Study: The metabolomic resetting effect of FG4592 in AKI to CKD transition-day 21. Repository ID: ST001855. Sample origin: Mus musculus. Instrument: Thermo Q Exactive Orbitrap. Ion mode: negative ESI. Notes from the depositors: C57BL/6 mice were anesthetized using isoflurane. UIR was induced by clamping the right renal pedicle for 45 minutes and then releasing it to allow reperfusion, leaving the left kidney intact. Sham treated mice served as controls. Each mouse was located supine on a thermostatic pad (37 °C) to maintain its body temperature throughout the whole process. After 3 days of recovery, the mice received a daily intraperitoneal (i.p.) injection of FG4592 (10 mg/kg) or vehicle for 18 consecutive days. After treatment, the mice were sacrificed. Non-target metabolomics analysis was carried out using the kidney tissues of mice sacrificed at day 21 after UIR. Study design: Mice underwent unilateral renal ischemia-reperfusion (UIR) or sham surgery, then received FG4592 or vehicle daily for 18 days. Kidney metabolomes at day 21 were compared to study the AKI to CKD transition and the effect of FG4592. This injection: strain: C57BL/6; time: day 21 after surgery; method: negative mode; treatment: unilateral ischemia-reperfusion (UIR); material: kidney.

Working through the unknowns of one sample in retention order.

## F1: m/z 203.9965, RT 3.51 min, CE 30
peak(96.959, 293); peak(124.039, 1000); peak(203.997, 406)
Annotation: Ion C6H6NO5S-, likely [M-H]- of C6H7NO5S; structure open.
Candidates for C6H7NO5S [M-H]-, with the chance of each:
- (N-hydroxyanilino) hydrogen sulfate, O=S(=O)(O)ON(O)c1ccccc1, p=7%
- O=S(=O)(O)OCc1ncccc1O (in silico), p=7%
- [2-(hydroxyamino)phenyl] hydrogen sulfate, O=S(=O)(O)Oc1ccccc1NO, p=6%
- other, p=80%

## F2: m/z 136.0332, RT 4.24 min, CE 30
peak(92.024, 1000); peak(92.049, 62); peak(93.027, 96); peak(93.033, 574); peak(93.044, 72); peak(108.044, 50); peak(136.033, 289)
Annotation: Best ion formula, uncertain: C5H3N4O-. Likely class: Imidazopyrimidines. The selected precursor is its M+1 isotope peak. The spectrum may be mixed.

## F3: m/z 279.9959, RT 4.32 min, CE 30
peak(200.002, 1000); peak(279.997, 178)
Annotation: Candidate ion formulas, none certain: C4H12NO9P2- (75% of fragment height); C10H12Cl2NO2S- (75% of fragment height).
